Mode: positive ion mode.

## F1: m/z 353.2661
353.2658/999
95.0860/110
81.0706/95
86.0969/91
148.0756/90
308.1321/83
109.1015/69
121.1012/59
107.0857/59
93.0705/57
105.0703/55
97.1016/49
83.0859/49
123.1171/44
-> Fragments with one fitting formula: 148.0756 C9H10NO+, 123.1171 C9H15+, 121.1012 C9H13+, 109.1015 C8H13+, 107.0857 C8H11+, 105.0703 C8H9+, 97.1016 C7H13+, 95.0860 C7H11+, 93.0705 C7H9+, 86.0969 C5H12N+, 83.0859 C6H11+. Often a marker: 86.0969 (leucine or isoleucine immonium); isomers are possible. Retention time: 12.7 min.

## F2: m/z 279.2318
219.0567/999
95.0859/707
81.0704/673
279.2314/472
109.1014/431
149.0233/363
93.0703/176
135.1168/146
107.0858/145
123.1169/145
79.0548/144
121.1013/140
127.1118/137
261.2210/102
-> Ion formula C18H31O2+; adduct and structure open. Estimated probability 1.00. Retention time: 12.8 min.
Peaks:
- m/z 279.2314 C18H31O2+ (precursor)
- m/z 261.2210 C18H29O+ (H2O lost)
- m/z 135.1168 C10H15+ (C8H16O2 lost)
- m/z 127.1118 C8H15O+ (C10H16O lost)
- m/z 123.1169 C9H15+ (C9H16O2 lost)
- m/z 121.1013 C9H13+ (C9H18O2 lost)
- m/z 109.1014 C8H13+ (C10H18O2 lost)
- m/z 107.0858 C8H11+ (C10H20O2 lost)
- m/z 95.0859 C7H11+ (C11H20O2 lost)
- m/z 93.0703 C7H9+ (C11H22O2 lost)
- m/z 81.0704 C6H9+ (C12H22O2 lost)
- m/z 79.0548 C6H7+

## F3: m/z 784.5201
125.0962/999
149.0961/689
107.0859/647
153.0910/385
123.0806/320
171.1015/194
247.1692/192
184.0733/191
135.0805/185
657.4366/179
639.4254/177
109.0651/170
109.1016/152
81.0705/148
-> Tentatively COC1CC(CC2CCC(C)C(C(C)C(=O)O)O2)OC2(OC(C)(C3CCC(C)(C4OC(C5OC(O)(COC(C)=O)C(C)CC5C)CC4C)O3)CC2C)C1C or a related isomer (C42H70O12, [M+NH4]+). Estimated probability 0.52. Retention time: 12.8 min.
Peaks:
- m/z 657.4366 C39H61O8+ (C3H13NO4 lost)
- m/z 639.4254 C39H59O7+ (C3H15NO5 lost)
- m/z 247.1692 C16H23O2+
- m/z 184.0733 C9H12O4+•
- m/z 171.1015 C9H15O3+
- m/z 153.0910 C9H13O2+
- m/z 149.0961 C10H13O+
- m/z 135.0805 C9H11O+
- m/z 125.0962 C8H13O+
- m/z 123.0806 C8H11O+
- m/z 109.1016 C8H13+
- m/z 109.0651 C7H9O+
- m/z 107.0859 C8H11+
- m/z 81.0705 C6H9+
Possible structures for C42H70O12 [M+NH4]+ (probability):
- COC1CC(CC2CCC(C)C(C(C)C(=O)O)O2)OC2(OC(C)(C3CCC(C)(C4OC(C5OC(O)(COC(C)=O)C(C)CC5C)CC4C)O3)CC2C)C1C (39%)
- not listed (61%)

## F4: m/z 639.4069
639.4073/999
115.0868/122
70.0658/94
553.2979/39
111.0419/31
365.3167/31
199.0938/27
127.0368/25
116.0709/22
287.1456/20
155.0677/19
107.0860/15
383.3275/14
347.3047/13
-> Fragments with one fitting formula: 116.0709 C5H10NO2+, 115.0868 C5H11N2O+, 107.0860 C8H11+. Retention time: 12.8 min.

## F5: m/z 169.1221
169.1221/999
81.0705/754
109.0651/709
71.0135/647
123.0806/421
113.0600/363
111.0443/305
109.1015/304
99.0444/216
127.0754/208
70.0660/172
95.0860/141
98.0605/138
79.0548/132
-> Losses from the precursor: C3H6 to 127.0754, C2H6O to 123.0806, C4H8 to 113.0600, C2H4O2 to 109.1015. Fragments with one fitting formula: 127.0754 C7H11O2+, 123.0806 C8H11O+, 113.0600 C6H9O2+, 111.0443 C6H7O2+, 109.1015 C8H13+, 109.0651 C7H9O+, 99.0444 C5H7O2+, 98.0605 C5H8NO+, 95.0860 C7H11+, 81.0705 C6H9+, 79.0548 C6H7+. Retention time: 12.8 min.

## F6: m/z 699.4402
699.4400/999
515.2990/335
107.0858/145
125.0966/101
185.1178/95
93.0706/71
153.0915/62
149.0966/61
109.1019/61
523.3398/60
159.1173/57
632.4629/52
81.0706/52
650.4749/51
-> Fragments with one fitting formula: 159.1173 C12H15+, 153.0915 C9H13O2+, 149.0966 C10H13O+, 125.0966 C8H13O+, 107.0858 C8H11+. Retention time: 12.8 min.

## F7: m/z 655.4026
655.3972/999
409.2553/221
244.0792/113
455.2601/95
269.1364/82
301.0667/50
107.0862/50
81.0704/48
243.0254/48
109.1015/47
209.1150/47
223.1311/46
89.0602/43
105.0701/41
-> Fragments with one fitting formula: 109.1015 C8H13+, 107.0862 C8H11+, 105.0701 C8H9+, 89.0602 C4H9O2+, 81.0704 C6H9+. Often a marker: 89.0602 (polyethylene glycol unit); isomers are possible. Retention time: 12.8 min.

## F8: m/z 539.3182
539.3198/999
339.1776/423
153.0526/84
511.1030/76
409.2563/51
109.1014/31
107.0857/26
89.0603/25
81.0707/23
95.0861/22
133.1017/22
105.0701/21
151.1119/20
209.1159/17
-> Fragments with one fitting formula: 133.1017 C10H13+, 109.1014 C8H13+, 107.0857 C8H11+, 105.0701 C8H9+, 95.0861 C7H11+, 89.0603 C4H9O2+. Tentative formulas, best first: C27H48NaO9+ (score 0.11, explains 78%). Retention time: 12.8 min.

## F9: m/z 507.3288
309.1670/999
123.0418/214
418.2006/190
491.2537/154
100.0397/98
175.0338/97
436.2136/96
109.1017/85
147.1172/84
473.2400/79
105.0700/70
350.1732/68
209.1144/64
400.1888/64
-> Ion formula probably C27H48NaO7+. This ion alone may not settle the call. Estimated probability 0.71. Retention time: 12.9 min.
Peaks:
- m/z 309.1670 C15H26NaO5+ (C12H22O2 lost)
- m/z 209.1144 C10H18NaO3+
- m/z 147.1172 C11H15+
- m/z 123.0418 C5H8NaO2+
- m/z 109.1017 C8H13+
- m/z 105.0700 C8H9+

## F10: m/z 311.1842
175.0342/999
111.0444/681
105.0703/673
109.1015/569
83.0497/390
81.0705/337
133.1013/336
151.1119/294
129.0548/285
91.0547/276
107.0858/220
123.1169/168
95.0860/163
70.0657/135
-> Fragments with one fitting formula: 151.1119 C10H15O+, 133.1013 C10H13+, 129.0548 C6H9O3+, 123.1169 C9H15+, 111.0444 C6H7O2+, 109.1015 C8H13+, 107.0858 C8H11+, 105.0703 C8H9+, 95.0860 C7H11+, 91.0547 C7H7+, 83.0497 C5H7O+, 70.0657 C4H8N+. Often a marker: 91.0547 (benzyl or tropylium); isomers are possible. Retention time: 12.9 min.

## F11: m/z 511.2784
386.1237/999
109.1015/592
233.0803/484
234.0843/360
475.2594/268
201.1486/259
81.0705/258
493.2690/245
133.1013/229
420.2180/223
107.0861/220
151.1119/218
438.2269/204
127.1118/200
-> Likely formula C29H38N2O6 ([M+H]+, ion C29H39N2O6+). Estimated probability 0.93. Retention time: 12.9 min.
Peaks:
- m/z 493.2690 C29H37N2O5+ (H2O lost)
- m/z 475.2594 C29H35N2O4+ (2 H2O lost)
- m/z 438.2269 C26H32NO5+ (C3H7NO lost)
- m/z 420.2180 C26H30NO4+ (C3H9NO2 lost)
- m/z 233.0803 C13H13O4+
- m/z 201.1486 C11H21O3+
- m/z 151.1119 C10H15O+
- m/z 133.1013 C10H13+
- m/z 127.1118 C8H15O+
- m/z 109.1015 C8H13+
- m/z 107.0861 C8H11+
- m/z 81.0705 C6H9+

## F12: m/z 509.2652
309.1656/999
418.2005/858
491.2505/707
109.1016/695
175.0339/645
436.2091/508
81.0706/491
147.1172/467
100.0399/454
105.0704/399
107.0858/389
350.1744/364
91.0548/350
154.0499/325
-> Likely formula C29H36N2O6 ([M+H]+, ion C29H37N2O6+). Estimated probability 0.82. Retention time: 12.9 min.
Peaks:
- m/z 154.0499 C7H8NO3+
- m/z 147.1172 C11H15+
- m/z 109.1016 C8H13+
- m/z 107.0858 C8H11+
- m/z 105.0704 C8H9+
- m/z 100.0399 C4H6NO2+
- m/z 91.0548 C7H7+
- m/z 81.0706 C6H9+

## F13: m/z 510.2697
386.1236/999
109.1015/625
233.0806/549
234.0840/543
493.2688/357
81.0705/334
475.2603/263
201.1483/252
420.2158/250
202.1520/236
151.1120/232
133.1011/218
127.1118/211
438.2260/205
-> Ion formula probably C29H37N2O6+. The selected precursor is its M+1 isotope peak. Estimated probability 0.78. Retention time: 12.9 min.

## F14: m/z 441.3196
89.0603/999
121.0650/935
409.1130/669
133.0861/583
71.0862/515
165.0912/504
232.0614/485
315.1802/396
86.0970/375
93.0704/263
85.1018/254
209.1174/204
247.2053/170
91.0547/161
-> Fragments with one fitting formula: 133.0861 C6H13O3+, 121.0650 C8H9O+, 93.0704 C7H9+, 91.0547 C7H7+, 89.0603 C4H9O2+, 86.0970 C5H12N+. Often a marker: 133.0861 (polyethylene glycol unit), 91.0547 (benzyl or tropylium), 89.0603 (polyethylene glycol unit); isomers are possible. Retention time: 12.9 min.

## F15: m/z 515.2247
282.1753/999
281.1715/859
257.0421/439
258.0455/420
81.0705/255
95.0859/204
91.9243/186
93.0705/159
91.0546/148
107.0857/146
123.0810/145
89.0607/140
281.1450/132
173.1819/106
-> Ion formula probably C26H36NaO9+. Retention time: 12.9 min.

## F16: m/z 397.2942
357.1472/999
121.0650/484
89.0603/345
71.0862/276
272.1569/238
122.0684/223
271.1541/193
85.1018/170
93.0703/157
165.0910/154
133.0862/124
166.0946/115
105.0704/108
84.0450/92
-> Likely formula C23H40O5 ([M+H]+, ion C23H41O5+). Estimated probability 0.90. Retention time: 12.9 min.
Peaks:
- m/z 271.1541 C14H23O5+ (C9H18 lost)
- m/z 165.0910 C10H13O2+
- m/z 121.0650 C8H9O+
- m/z 105.0704 C8H9+
- m/z 93.0703 C7H9+
- m/z 85.1018 C6H13+
- m/z 71.0862 C5H11+
Possible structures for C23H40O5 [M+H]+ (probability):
- nonoxynol 4, CCCCCCCCCc1ccc(OCCOCCOCCOCCO)cc1 (28%)
- CCCCCCC(C)(C)c1ccc(OCCOCCOCCOCCO)cc1 (9%)
- not listed (63%)

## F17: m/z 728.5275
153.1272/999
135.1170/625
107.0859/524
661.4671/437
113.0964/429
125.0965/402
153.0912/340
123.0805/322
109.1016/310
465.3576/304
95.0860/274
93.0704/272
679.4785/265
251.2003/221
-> Fragments with one fitting formula: 153.1272 C10H17O+, 153.0912 C9H13O2+, 135.1170 C10H15+, 125.0965 C8H13O+, 123.0805 C8H11O+, 113.0964 C7H13O+, 109.1016 C8H13+, 107.0859 C8H11+, 95.0860 C7H11+, 93.0704 C7H9+. Tentative formulas, best first: C38H75NNaO10+ (score 0.14, explains 95%). Retention time: 13.0 min.

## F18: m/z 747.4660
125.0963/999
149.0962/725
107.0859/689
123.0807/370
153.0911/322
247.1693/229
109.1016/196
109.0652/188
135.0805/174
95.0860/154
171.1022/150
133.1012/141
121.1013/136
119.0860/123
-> Ion formula probably C42H67O11+. This scan alone may not settle the call. Estimated probability 0.75. Retention time: 13.0 min.
Peaks:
- m/z 247.1693 C16H23O2+
- m/z 171.1022 C9H15O3+
- m/z 153.0911 C9H13O2+
- m/z 149.0962 C10H13O+
- m/z 135.0805 C9H11O+
- m/z 133.1012 C10H13+
- m/z 125.0963 C8H13O+
- m/z 123.0807 C8H11O+
- m/z 121.1013 C9H13+
- m/z 119.0860 C9H11+
- m/z 109.1016 C8H13+
- m/z 109.0652 C7H9O+
- m/z 107.0859 C8H11+
- m/z 95.0860 C7H11+

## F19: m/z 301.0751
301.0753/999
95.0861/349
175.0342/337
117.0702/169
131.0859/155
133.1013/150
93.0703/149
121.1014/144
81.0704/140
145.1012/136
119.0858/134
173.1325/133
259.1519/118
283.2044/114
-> Fragments with one fitting formula: 145.1012 C11H13+, 133.1013 C10H13+, 131.0859 C10H11+, 121.1014 C9H13+, 119.0858 C9H11+, 117.0702 C9H9+, 95.0861 C7H11+, 93.0703 C7H9+, 81.0704 C6H9+. Retention time: 13.0 min.

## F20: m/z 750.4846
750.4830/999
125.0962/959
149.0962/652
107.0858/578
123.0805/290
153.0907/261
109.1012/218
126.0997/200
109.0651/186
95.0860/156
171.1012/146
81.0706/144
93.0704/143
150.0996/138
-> Fragments with one fitting formula: 149.0962 C10H13O+, 125.0962 C8H13O+, 123.0805 C8H11O+, 109.1012 C8H13+, 109.0651 C7H9O+, 107.0858 C8H11+, 95.0860 C7H11+, 93.0704 C7H9+. Retention time: 13.0 min.

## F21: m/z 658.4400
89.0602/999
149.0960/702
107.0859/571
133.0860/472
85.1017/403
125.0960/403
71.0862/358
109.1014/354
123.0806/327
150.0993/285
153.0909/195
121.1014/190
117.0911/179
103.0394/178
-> Ion formula probably C39H61O8+. The selected precursor is its M+1 isotope peak. Estimated probability 0.67. Retention time: 13.0 min.

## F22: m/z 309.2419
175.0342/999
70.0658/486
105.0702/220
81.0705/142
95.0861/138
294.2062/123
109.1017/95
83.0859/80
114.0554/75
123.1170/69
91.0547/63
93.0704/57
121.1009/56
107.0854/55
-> Fragments with one fitting formula: 123.1170 C9H15+, 121.1009 C9H13+, 109.1017 C8H13+, 107.0854 C8H11+, 105.0702 C8H9+, 95.0861 C7H11+, 93.0704 C7H9+, 91.0547 C7H7+, 83.0859 C6H11+, 81.0705 C6H9+. Retention time: 13.0 min.

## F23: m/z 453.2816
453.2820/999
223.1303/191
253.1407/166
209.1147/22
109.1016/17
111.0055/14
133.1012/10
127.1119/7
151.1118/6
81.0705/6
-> Likely formula C23H42O7 ([M+Na]+, ion C23H42NaO7+). Estimated probability 0.84. Retention time: 13.1 min.
Peaks:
- m/z 453.2820 C23H42NaO7+ (precursor)
- m/z 253.1407 C12H22NaO4+
- m/z 223.1303 C11H20NaO3+
- m/z 209.1147 C10H18NaO3+
- m/z 133.1012 C10H13+
- m/z 111.0055 C3H4NaO3+
- m/z 109.1016 C8H13+

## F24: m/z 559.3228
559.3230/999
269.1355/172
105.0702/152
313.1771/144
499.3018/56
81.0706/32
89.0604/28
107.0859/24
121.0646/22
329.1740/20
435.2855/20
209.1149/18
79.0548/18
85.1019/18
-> Losses from the precursor: C2H4O2 to 499.3018. Fragments with one fitting formula: 121.0646 C8H9O+, 107.0859 C8H11+, 105.0702 C8H9+, 79.0548 C6H7+. Retention time: 13.1 min.

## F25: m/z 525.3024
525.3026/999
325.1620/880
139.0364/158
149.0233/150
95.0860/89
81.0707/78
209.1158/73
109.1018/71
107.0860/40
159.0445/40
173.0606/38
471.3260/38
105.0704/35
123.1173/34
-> Fragments with one fitting formula: 109.1018 C8H13+, 95.0860 C7H11+. Retention time: 13.1 min.

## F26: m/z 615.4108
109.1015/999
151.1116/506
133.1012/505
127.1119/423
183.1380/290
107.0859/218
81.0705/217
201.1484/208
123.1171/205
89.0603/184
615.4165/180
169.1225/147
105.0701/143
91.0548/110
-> Tentative formulas, best first: C33H59O10+ (score 0.65, explains 97%). The first would be C33H58O10 as [M+H]+. If C33H59O10+: fragment formulas: 201.1484 C11H21O3+, 183.1380 C11H19O2+, 169.1225 C10H17O2+, 151.1116 C10H15O+, 133.1012 C10H13+, 127.1119 C8H15O+, 123.1171 C9H15+, 109.1015 C8H13+, 107.0859 C8H11+, 105.0701 C8H9+, 91.0548 C7H7+, 89.0603 C4H9O2+, 81.0705 C6H9+. Retention time: 13.1 min.

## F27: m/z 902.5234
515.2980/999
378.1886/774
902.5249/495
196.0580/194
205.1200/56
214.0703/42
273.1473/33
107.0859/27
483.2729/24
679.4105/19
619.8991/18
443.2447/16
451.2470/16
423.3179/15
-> Likely formula C47H77NO14 ([M+Na]+, ion C47H77NNaO14+). Estimated probability 0.76. Retention time: 13.1 min.
Peaks:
- m/z 902.5249 C47H77NNaO14+ (precursor)
- m/z 515.2980 C28H44NaO7+
- m/z 378.1886 C18H29NNaO6+
- m/z 214.0703 C9H12NO5+
- m/z 205.1200 C11H18NaO2+
- m/z 196.0580 C7H11NNaO4+

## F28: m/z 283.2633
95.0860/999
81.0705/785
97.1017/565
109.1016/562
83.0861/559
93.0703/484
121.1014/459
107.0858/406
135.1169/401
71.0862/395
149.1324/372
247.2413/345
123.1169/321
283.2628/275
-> Likely formula C18H34O2 ([M+H]+, ion C18H35O2+). Estimated probability 0.86. Retention time: 13.1 min.
Peaks:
- m/z 283.2628 C18H35O2+ (precursor)
- m/z 149.1324 C11H17+ (C7H18O2 lost)
- m/z 135.1169 C10H15+ (C8H20O2 lost)
- m/z 123.1169 C9H15+ (C9H20O2 lost)
- m/z 121.1014 C9H13+ (C9H22O2 lost)
- m/z 109.1016 C8H13+ (C10H22O2 lost)
- m/z 107.0858 C8H11+ (C10H24O2 lost)
- m/z 97.1017 C7H13+ (C11H22O2 lost)
- m/z 95.0860 C7H11+ (C11H24O2 lost)
- m/z 93.0703 C7H9+ (C11H26O2 lost)
- m/z 83.0861 C6H11+
- m/z 81.0705 C6H9+
- m/z 71.0862 C5H11+

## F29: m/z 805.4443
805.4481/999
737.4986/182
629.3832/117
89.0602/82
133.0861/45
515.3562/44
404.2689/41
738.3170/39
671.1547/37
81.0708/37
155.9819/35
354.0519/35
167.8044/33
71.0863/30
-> Fragments with one fitting formula: 133.0861 C6H13O3+, 89.0602 C4H9O2+. Often a marker: 133.0861 (polyethylene glycol unit), 89.0602 (polyethylene glycol unit); isomers are possible. Retention time: 13.2 min.

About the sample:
MS platform: Q Exactive
Run type: medium control
Medium: YMS
Extract: methanol
Dataset: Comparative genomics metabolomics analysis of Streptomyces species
